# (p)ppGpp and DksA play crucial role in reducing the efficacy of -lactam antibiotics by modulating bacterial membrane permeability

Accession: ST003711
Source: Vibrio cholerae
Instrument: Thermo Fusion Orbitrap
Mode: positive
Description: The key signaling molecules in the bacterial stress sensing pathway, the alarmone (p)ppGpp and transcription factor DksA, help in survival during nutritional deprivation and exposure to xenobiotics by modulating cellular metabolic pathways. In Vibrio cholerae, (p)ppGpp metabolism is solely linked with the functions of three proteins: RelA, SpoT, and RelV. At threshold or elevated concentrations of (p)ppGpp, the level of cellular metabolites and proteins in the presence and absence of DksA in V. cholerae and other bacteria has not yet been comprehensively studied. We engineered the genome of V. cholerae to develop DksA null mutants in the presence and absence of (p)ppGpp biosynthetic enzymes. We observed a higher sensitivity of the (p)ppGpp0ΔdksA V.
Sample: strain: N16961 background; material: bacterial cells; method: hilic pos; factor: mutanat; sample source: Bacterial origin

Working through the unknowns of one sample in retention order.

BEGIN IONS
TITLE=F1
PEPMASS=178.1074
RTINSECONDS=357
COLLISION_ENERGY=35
60.9395 17
88.0218 68
93.1065 16
118.0869 100 C5H12NO2+
178.1087 14 C7H16NO4+ (precursor)
END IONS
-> Likely formula C7H15NO4 ([M+H]+, ion C7H16NO4+).

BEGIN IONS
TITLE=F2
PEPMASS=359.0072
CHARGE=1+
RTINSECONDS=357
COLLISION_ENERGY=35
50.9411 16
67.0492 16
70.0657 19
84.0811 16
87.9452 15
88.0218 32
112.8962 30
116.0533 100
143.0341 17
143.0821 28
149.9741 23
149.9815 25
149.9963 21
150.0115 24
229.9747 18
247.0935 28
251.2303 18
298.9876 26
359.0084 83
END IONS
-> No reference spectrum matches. Formula: undetermined. Precursor loses C2H4O2 to 298.9876.

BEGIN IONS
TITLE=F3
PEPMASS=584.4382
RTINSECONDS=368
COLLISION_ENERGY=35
69.0701 3
96.0810 5 C6H10N+
97.0289 90 C5H5O2+
98.0320 5
113.0348 2
113.1074 2
114.0919 23 C6H12NO+
176.9952 3
209.1659 9 C12H21N2O+
226.1924 3
227.0673 3
227.1764 8 C12H23N2O2+
228.1604 12 C12H22NO3+
245.1865 5 C12H25N2O3+
274.9722 4
292.9834 3
307.0334 4
322.2509 6 C18H32N3O2+
340.2605 5 C18H34N3O3+
341.2449 5 C18H33N2O4+
358.2711 4 C18H36N3O4+
405.0112 25
406.0138 2
453.3442 3
471.3568 10 C24H47N4O5+
566.4294 5 C30H56N5O5+
584.4407 100 C30H58N5O6+ (precursor)
END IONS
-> Tentative composition C30H58N5O6+.
Structure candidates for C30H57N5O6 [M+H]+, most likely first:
  NCCCCCC(=O)NCCCCCC(=O)NCCCCCC(=O)NCCCCCC(=O)NCCCCCC(=O)O 0.18
  CC(C)CC(N)C(=O)NC(CC(C)C)C(=O)NC(CC(C)C)C(=O)NC(CC(C)C)C(=O)NC(CC(C)C)C(=O)O 0.08
  CCC(C)C(NC(=O)C(CC(C)C)NC(=O)C(NC(=O)C(CC(C)C)NC(=O)C(N)CC(C)C)C(C)CC)C(=O)O 0.05
  other 0.69

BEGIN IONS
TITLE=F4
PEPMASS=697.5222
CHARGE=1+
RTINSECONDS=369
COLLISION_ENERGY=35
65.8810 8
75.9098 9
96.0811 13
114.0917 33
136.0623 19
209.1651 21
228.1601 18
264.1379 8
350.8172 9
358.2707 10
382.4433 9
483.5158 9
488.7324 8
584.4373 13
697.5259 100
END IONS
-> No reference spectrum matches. Formula: undetermined.

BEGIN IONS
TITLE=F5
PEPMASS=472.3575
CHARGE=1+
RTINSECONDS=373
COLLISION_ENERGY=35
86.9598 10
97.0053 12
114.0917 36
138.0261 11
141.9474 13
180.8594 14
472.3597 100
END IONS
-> The ion is C24H47N4O5+. The selected precursor is its M+1 isotope peak.

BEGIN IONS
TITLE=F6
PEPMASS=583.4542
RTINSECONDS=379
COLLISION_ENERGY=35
96.0810 7 C6H10N+
112.0512 18 C4H6N3O+
113.1076 3 C6H13N2+
114.0920 23 C6H12NO+
131.1184 3 C6H15N2O+
140.1183 2 C7H14N3+
154.8960 2
199.1995 2
209.1655 8 C12H21N2O+
226.1919 3 C12H24N3O+
227.1765 12 C12H23N2O2+
228.1601 5 C12H22NO3+
238.1868 2
244.2027 3 C12H26N3O2+
322.2494 5
324.0605 5
339.2768 3 C18H35N4O2+
340.2626 6
357.2879 5 C18H37N4O3+
395.7038 2
410.8742 2
418.2507 2
435.3346 3 C24H43N4O3+
452.3596 2
453.3442 5 C24H45N4O4+
470.3724 8 C24H48N5O4+
565.4484 3 C30H57N6O4+
566.4312 4 C30H56N5O5+
583.4569 100 C30H59N6O5+ (precursor)
END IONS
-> Tentative composition C30H59N6O5+.

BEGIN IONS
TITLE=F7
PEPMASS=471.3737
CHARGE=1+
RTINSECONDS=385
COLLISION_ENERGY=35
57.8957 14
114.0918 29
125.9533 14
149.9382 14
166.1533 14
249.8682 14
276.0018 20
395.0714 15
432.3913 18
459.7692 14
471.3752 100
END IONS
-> The ion is C24H48N5O4+. The selected precursor is its M+1 isotope peak.

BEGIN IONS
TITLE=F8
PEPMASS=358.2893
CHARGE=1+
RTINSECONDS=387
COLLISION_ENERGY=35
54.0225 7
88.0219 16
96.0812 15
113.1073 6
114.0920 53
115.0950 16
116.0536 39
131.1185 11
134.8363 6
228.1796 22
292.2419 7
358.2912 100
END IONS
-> The ion is C18H37N4O3+. The selected precursor is its M+1 isotope peak.

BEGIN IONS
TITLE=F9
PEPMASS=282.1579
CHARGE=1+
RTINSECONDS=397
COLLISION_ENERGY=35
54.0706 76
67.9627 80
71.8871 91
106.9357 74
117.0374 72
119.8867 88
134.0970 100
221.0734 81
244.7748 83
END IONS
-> The ion is C12H25KN3O2+. Another ion of the same compound would help confirm this. Much of the strong signal is not assigned to this ion.

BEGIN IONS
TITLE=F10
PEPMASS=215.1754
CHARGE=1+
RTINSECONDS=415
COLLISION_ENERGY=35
58.0655 72 C3H8N+
67.0673 11
72.0810 10 C4H10N+
78.9288 11
84.0813 100 C5H10N+
88.8609 9
106.0875 9 C4H12NO2+
114.8935 11
127.1233 14 C7H15N2+
140.1438 29 C9H18N+
158.1222 10
203.9453 10
215.1757 21 C11H23N2O2+ (precursor)
END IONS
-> Likely formula C11H22N2O2 ([M+H]+, ion C11H23N2O2+). The spectrum may be mixed.

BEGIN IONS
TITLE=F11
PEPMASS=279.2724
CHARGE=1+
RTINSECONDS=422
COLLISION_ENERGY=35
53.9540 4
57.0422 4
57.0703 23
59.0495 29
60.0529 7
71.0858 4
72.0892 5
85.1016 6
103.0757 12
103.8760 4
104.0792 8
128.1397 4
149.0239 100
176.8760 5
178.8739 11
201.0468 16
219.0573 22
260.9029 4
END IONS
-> The ion is C15H36NO3+. The selected precursor is its M+1 isotope peak. The spectrum may be mixed.

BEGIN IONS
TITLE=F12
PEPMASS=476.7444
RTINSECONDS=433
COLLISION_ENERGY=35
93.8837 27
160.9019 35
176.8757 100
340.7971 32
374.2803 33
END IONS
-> Likely inorganic or metal-containing ion.

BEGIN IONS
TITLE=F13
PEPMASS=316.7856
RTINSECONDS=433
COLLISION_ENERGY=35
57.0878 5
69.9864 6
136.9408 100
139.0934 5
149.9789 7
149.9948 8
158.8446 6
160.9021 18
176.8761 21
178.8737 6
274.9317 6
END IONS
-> Likely inorganic or metal-containing ion. The spectrum may be mixed.

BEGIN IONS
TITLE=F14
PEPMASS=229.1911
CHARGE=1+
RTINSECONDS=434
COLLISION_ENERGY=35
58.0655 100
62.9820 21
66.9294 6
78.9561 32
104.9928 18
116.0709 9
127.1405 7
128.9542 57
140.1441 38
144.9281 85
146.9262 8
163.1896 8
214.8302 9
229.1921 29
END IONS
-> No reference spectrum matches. Formula: undetermined.

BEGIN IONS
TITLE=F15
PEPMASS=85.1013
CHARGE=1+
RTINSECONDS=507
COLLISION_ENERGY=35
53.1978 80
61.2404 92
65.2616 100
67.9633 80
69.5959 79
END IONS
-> The ion is C6H13+. Possibly formed in the source. Much of the strong signal is not assigned to this ion.

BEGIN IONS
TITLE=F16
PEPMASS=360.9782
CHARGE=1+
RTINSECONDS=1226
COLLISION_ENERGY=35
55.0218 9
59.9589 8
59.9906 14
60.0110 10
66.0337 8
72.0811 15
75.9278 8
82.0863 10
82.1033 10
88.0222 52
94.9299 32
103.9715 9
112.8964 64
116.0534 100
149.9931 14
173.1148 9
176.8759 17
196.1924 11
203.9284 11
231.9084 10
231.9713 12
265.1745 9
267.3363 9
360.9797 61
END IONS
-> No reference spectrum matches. Formula: undetermined.
